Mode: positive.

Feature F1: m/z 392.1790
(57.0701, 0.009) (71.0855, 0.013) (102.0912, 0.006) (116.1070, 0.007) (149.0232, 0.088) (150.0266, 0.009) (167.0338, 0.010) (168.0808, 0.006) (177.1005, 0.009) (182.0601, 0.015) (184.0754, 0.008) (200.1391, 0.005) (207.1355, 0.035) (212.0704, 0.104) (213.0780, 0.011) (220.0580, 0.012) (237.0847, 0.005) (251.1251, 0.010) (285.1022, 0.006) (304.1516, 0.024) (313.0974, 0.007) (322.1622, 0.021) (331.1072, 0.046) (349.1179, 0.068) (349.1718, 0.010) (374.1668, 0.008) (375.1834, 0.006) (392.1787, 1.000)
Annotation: Likely formula C17H27N3O6 ([M+Na]+, ion C17H27N3NaO6+). Another ion of the same compound would help confirm this. RT = 189 s.
Peak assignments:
m/z 392.1787 C17H27N3NaO6+ precursor
m/z 322.1622 C15H25NNaO5+ (loss of C2H2N2O)
m/z 304.1516 C15H23NNaO4+ (loss of C2H4N2O2)
m/z 251.1251 C12H20NaO4+
m/z 237.0847 C9H14N2NaO4+
m/z 220.0580 C9H11NNaO4+
m/z 213.0780 C13H11NO2+•
m/z 212.0704 C13H10NO2+
m/z 207.1355 C11H20NaO2+
m/z 200.1391 C9H18N3O2+
m/z 184.0754 C12H10NO+
m/z 182.0601 C12H8NO+
m/z 177.1005 C8H14N2NaO+
m/z 168.0808 C12H10N+
m/z 167.0338 C8H7O4+
m/z 149.0232 C8H5O3+
m/z 116.1070 C6H14NO+
m/z 102.0912 C5H12NO+
m/z 71.0855 C5H11+
m/z 57.0701 C4H9+

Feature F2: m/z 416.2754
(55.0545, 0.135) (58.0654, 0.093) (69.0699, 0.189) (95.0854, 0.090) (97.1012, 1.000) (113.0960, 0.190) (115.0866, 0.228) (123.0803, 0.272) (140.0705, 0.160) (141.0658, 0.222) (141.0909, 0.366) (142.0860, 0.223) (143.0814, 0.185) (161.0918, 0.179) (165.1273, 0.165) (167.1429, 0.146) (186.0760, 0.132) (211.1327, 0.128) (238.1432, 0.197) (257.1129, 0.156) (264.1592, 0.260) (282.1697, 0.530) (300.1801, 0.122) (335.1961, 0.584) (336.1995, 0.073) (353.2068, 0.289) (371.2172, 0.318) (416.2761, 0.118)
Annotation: Neutral losses: C2H7N to 371.2172. Candidate ion formulas, none certain: C20H38N3O6+ (score 0.53, explains 95%). If right, neutral C20H37N3O6, [M+H]+. If C20H38N3O6+: main product ions: 371.2172 C18H31N2O6+, 353.2068 C18H29N2O5+, 335.1961 C18H27N2O4+, 300.1801 C15H26NO5+, 282.1697 C15H24NO4+, 257.1129 C11H17N2O5+, 238.1432 C13H20NO3+, 211.1327 C12H19O3+, 186.0760 C8H12NO4+, 167.1429 C11H19O+, 165.1273 C11H17O+, 161.0918 C6H13N2O3+, 143.0814 C6H11N2O2+, 142.0860 C7H12NO2+, 141.0909 C8H13O2+, 141.0658 C6H9N2O2+, 140.0705 C7H10NO2+, 123.0803 C8H11O+, 115.0866 C5H11N2O+, 113.0960 C7H13O+, 97.1012 C7H13+, 95.0854 C7H11+, 69.0699 C5H9+, 58.0654 C3H8N+, 55.0545 C4H7+. RT = 191 s

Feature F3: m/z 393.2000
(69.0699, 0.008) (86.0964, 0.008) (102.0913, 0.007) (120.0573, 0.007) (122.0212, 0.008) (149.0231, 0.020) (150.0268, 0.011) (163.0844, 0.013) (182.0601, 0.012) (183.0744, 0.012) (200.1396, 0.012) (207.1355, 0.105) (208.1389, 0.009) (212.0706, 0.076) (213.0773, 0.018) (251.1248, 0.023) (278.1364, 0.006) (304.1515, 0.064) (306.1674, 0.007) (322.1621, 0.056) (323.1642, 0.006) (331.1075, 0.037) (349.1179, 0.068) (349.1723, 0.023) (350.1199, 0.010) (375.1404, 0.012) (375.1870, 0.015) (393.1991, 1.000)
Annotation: Ion formula probably C18H30N2NaO6+. RT = 191 s.
Peak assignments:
m/z 393.1991 C18H30N2NaO6+ precursor
m/z 349.1723 C16H26N2NaO5+ (loss of C2H4O)
m/z 322.1621 C15H25NNaO5+ (loss of C3H5NO)
m/z 306.1674 C15H25NNaO4+ (loss of C3H5NO2)
m/z 304.1515 C15H23NNaO4+ (loss of C3H7NO2)
m/z 278.1364 C13H21NNaO4+
m/z 251.1248 C12H20NaO4+
m/z 212.0706 C13H10NO2+
m/z 207.1355 C11H20NaO2+
m/z 183.0744 C6H12N2NaO3+
m/z 182.0601 C12H8NO+
m/z 163.0844 C7H12N2NaO+
m/z 149.0231 C8H5O3+
m/z 122.0212 C4H5NNaO2+
m/z 102.0913 C5H12NO+
m/z 86.0964 C5H12N+
m/z 69.0699 C5H9+

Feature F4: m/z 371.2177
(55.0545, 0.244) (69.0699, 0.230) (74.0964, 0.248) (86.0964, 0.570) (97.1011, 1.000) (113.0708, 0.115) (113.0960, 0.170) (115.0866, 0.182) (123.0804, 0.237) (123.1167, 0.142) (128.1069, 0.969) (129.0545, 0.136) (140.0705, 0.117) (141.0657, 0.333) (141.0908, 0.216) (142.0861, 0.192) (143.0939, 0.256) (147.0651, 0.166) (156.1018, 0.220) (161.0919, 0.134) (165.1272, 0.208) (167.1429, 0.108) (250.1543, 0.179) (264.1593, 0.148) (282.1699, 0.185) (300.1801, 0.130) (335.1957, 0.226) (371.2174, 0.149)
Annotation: Ion formula probably C18H31N2O6+. Another ion of the same compound would help confirm this. RT = 192 s.
Peak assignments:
m/z 371.2174 C18H31N2O6+ precursor
m/z 335.1957 C18H27N2O4+ (loss of 2 H2O)
m/z 300.1801 C15H26NO5+ (loss of C3H5NO)
m/z 282.1699 C15H24NO4+ (loss of C3H7NO2)
m/z 264.1593 C15H22NO3+
m/z 167.1429 C11H19O+
m/z 165.1272 C11H17O+
m/z 161.0919 C6H13N2O3+
m/z 156.1018 C8H14NO2+
m/z 147.0651 C6H11O4+
m/z 142.0861 C7H12NO2+
m/z 141.0908 C8H13O2+
m/z 141.0657 C6H9N2O2+
m/z 140.0705 C7H10NO2+
m/z 129.0545 C6H9O3+
m/z 128.1069 C7H14NO+
m/z 123.1167 C9H15+
m/z 123.0804 C8H11O+
m/z 115.0866 C5H11N2O+
m/z 113.0960 C7H13O+
m/z 113.0708 C5H9N2O+
m/z 97.1011 C7H13+
m/z 86.0964 C5H12N+
m/z 74.0964 C4H12N+
m/z 69.0699 C5H9+
m/z 55.0545 C4H7+

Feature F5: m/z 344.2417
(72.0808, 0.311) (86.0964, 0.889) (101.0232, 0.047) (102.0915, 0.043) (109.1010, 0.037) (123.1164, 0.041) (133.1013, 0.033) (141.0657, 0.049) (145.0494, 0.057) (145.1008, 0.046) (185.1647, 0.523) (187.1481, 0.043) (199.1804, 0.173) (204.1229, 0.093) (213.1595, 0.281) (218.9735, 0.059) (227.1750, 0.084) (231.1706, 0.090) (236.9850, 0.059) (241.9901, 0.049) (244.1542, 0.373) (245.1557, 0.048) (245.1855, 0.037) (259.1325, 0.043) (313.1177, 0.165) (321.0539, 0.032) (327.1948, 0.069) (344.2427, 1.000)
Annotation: Likely formula C18H33NO5 ([M+H]+, ion C18H34NO5+). A better scan would help confirm this. RT = 192 s.
Peak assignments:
m/z 344.2427 C18H34NO5+ precursor
m/z 244.1542 C12H22NO4+
m/z 204.1229 C9H18NO4+
m/z 187.1481 C14H19+
m/z 145.1008 C11H13+
m/z 145.0494 C6H9O4+
m/z 123.1164 C9H15+
m/z 109.1010 C8H13+
m/z 102.0915 C5H12NO+
m/z 101.0232 C4H5O3+
m/z 86.0964 C5H12N+
m/z 72.0808 C4H10N+

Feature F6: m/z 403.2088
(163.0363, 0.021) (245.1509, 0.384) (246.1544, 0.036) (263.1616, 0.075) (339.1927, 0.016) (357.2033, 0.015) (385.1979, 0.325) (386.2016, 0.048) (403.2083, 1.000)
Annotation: Likely formula C21H32O6 ([M+Na]+, ion C21H32NaO6+). RT = 193 s.
Peak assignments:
m/z 403.2083 C21H32NaO6+ precursor
m/z 385.1979 C21H30NaO5+ (loss of H2O)
m/z 339.1927 C20H28NaO3+ (loss of CH2O2 + H2O)
m/z 263.1616 C14H24NaO3+
m/z 245.1509 C14H22NaO2+
m/z 163.0363 C7H8NaO3+

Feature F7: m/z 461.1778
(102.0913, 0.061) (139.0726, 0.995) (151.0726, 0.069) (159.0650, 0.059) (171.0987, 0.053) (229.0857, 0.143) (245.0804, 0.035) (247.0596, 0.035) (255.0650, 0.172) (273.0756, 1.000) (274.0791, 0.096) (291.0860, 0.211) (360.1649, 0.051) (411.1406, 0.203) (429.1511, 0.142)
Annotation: Neutral losses: CH4O to 429.1511. Fragments with one fitting formula: 159.0650 C7H11O4+, 102.0913 C5H12NO+. RT = 194 s

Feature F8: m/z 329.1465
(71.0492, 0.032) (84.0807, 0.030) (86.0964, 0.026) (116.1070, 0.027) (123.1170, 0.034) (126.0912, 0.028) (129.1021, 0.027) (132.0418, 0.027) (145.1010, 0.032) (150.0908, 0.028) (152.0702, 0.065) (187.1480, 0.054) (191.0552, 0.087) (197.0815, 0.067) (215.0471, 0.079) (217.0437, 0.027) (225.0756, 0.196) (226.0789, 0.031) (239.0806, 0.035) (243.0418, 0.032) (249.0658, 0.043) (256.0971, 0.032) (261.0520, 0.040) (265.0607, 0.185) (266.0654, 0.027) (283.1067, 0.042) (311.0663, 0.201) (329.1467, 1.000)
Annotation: Ion formula C16H22N2NaO4+; adduct and structure open. Another ion of the same compound would help confirm this. RT = 195 s.
Peak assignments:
m/z 329.1467 C16H22N2NaO4+ precursor
m/z 256.0971 C15H14NO3+ (loss of CH8NNaO)
m/z 225.0756 C12H12NNaO2+•
m/z 197.0815 C10H13O4+
m/z 191.0552 C8H10NNaO3+•
m/z 187.1480 C14H19+
m/z 152.0702 C8H10NO2+
m/z 150.0908 C9H12NO+
m/z 145.1010 C11H13+
m/z 132.0418 C6H7NNaO+
m/z 129.1021 C6H13N2O+
m/z 126.0912 C7H12NO+
m/z 123.1170 C9H15+
m/z 116.1070 C6H14NO+
m/z 86.0964 C5H12N+
m/z 84.0807 C5H10N+
m/z 71.0492 C4H7O+

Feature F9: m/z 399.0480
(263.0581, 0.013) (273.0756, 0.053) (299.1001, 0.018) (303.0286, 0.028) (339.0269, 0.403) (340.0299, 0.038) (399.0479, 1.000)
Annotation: Likely formula C15H18Cl2N2O5 ([M+Na]+, ion C15H18Cl2N2NaO5+). Another ion of the same compound would help confirm this. RT = 196 s.
Peak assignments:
m/z 399.0479 C15H18Cl2N2NaO5+ precursor
m/z 339.0269 C13H14Cl2N2NaO3+ (loss of C2H4O2)
m/z 303.0286 C12H13Cl2N2O3+ (loss of C3H5NaO2)
m/z 299.1001 C14H16N2NaO4+ (loss of CH2Cl2O)
m/z 273.0756 C13H15ClN2NaO+

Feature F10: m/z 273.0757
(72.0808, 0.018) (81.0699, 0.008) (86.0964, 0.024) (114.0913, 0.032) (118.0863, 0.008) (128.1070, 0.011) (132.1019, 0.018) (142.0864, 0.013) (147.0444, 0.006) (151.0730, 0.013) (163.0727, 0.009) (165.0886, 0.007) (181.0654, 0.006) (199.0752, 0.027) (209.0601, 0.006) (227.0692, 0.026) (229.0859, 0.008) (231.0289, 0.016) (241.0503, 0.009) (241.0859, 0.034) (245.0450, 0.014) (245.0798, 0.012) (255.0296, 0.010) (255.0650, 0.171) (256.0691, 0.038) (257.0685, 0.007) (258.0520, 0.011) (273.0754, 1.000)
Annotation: Neutral losses: H2O to 255.0650, CH2O2 to 227.0692, C2H2O3 to 199.0752. Fragments with one fitting formula: 142.0864 C7H12NO2+, 132.1019 C6H14NO2+, 128.1070 C7H14NO+, 114.0913 C6H12NO+, 86.0964 C5H12N+, 72.0808 C4H10N+. RT = 196 s

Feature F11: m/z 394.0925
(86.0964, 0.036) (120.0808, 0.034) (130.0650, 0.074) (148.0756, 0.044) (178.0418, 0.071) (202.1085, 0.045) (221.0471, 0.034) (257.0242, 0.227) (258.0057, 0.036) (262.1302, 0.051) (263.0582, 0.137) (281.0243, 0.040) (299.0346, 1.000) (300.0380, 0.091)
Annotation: Likely formula C15H18Cl2N2O5 ([M+NH4]+, ion C15H22Cl2N3O5+). RT = 197 s.
Peak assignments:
m/z 299.0346 C13H13Cl2N2O2+ (loss of C2H9NO3)
m/z 281.0243 C13H11Cl2N2O+
m/z 263.0582 C13H12ClN2O2+
m/z 257.0242 C11H11Cl2N2O+
m/z 178.0418 C10H9ClN+
m/z 148.0756 C9H10NO+
m/z 130.0650 C9H8N+
Chance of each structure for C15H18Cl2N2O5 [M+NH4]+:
CC(=O)Nc1ccc(C(O)C(COC(C)=O)NC(=O)C(Cl)Cl)cc1 (in silico) (20%)
none of these (80%)

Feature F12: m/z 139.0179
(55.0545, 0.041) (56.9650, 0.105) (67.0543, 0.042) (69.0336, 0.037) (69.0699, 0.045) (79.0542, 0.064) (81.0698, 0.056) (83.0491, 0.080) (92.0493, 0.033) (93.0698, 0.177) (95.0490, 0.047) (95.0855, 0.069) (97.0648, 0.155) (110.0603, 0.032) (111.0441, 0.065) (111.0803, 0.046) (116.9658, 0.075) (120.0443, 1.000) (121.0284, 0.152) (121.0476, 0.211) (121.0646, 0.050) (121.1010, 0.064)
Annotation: Unassigned. RT = 197 s

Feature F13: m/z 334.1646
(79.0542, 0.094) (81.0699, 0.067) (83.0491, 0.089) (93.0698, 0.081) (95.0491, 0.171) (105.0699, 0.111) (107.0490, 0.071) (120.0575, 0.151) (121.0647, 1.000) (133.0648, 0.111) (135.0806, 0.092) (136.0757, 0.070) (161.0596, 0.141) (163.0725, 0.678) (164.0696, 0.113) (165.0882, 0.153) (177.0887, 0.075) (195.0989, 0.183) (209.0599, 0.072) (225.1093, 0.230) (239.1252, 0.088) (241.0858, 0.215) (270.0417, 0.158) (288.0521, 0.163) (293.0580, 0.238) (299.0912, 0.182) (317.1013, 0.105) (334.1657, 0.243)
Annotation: Ion formula probably C18H24NO5+. A better scan would help confirm this. RT = 197 s

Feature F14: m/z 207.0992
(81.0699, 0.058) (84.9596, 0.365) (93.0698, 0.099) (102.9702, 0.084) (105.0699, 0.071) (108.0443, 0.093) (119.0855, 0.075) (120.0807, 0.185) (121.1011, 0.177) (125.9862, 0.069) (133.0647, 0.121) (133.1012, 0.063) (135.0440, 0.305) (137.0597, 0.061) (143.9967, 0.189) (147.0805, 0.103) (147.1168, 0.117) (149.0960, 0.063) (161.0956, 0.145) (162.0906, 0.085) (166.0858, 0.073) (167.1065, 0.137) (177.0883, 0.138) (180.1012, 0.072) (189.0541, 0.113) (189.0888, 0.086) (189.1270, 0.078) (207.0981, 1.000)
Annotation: Neutral losses: H2O to 189.0888, CH2O to 177.0883. Fragments with one fitting formula: 161.0956 C11H13O+, 137.0597 C8H9O2+, 93.0698 C7H9+, 81.0699 C6H9+. RT = 198 s

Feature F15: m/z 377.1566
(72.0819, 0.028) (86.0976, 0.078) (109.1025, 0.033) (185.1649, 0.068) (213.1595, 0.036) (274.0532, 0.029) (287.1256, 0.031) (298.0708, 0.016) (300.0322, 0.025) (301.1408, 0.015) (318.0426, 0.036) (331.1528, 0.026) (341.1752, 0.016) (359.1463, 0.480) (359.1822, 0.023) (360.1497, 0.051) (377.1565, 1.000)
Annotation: Neutral losses: H2O to 359.1463. RT = 200 s

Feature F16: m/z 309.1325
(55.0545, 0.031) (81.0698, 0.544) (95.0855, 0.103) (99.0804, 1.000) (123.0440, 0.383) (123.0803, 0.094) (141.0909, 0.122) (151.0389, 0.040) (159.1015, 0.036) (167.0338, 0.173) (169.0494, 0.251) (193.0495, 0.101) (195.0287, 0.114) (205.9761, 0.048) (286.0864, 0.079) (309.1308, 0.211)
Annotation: Tentatively 11-Hydroxycurvularin, CC1CCCC(O)CC(=O)c2c(O)cc(O)cc2CC(=O)O1 (C16H20O6, [M+H]+). RT = 201 s.
Peak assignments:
m/z 309.1308 C16H21O6+ precursor
m/z 195.0287 C9H7O5+
m/z 193.0495 C10H9O4+
m/z 169.0494 C8H9O4+
m/z 167.0338 C8H7O4+
m/z 151.0389 C8H7O3+
m/z 141.0909 C8H13O2+
m/z 123.0803 C8H11O+
m/z 123.0440 C7H7O2+
m/z 99.0804 C6H11O+
m/z 95.0855 C7H11+
m/z 81.0698 C6H9+
Chance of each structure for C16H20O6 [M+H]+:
11-Hydroxycurvularin, CC1CCCC(O)CC(=O)c2c(O)cc(O)cc2CC(=O)O1 (68%)
Curvulone C, CC1CCCC(CC(=O)c2c(O)cc(O)cc2CC(=O)O)O1 (9%)
Sumalactone D, CC(O)C1CCCCC(=O)c2c(O)cc(O)cc2CC(=O)O1 (4%)
none of these (19%)

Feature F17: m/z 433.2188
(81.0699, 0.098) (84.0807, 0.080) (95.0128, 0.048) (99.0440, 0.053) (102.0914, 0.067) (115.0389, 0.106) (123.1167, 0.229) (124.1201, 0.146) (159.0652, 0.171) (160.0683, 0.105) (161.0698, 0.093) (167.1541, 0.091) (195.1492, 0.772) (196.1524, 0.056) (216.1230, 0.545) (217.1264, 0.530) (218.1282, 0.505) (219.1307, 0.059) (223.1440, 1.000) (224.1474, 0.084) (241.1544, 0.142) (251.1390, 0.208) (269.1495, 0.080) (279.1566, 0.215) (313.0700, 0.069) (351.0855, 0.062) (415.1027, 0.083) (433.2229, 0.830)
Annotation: Fragments with one fitting formula: 167.1541 C10H19N2+, 159.0652 C7H11O4+, 123.1167 C9H15+, 115.0389 C5H7O3+, 102.0914 C5H12NO+, 99.0440 C5H7O2+, 84.0807 C5H10N+, 81.0699 C6H9+. Candidate ion formulas, none certain: C20H29N6O5+ (score 0.13, explains 82%). RT = 201 s

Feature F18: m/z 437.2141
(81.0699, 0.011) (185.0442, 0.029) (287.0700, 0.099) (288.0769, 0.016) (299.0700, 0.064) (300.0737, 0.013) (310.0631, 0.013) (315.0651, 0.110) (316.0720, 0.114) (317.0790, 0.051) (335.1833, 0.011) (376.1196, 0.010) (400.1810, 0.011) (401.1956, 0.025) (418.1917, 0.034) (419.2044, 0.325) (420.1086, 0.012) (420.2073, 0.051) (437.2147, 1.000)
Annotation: Ion formula probably C21H34NaO8+. Another ion of the same compound would help confirm this. RT = 202 s

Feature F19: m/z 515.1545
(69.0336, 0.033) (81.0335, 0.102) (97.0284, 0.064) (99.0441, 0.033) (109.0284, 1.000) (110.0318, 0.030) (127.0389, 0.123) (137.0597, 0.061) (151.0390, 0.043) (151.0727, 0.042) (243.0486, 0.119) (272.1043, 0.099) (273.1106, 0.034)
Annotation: Fragments with one fitting formula: 137.0597 C8H9O2+, 127.0389 C6H7O3+, 109.0284 C6H5O2+, 97.0284 C5H5O2+, 81.0335 C5H5O+. RT = 202 s

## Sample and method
Species: Alternaria
MS platform: Q Exactive
Study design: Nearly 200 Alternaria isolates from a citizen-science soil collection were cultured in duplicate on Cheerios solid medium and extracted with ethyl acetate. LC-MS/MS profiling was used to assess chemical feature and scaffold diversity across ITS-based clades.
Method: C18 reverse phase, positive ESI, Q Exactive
Extract: ethyl acetate
Material: fungal culture extract
Time: 3 weeks
Dataset: Chemical and Genetic Fungal Diversity
MassIVE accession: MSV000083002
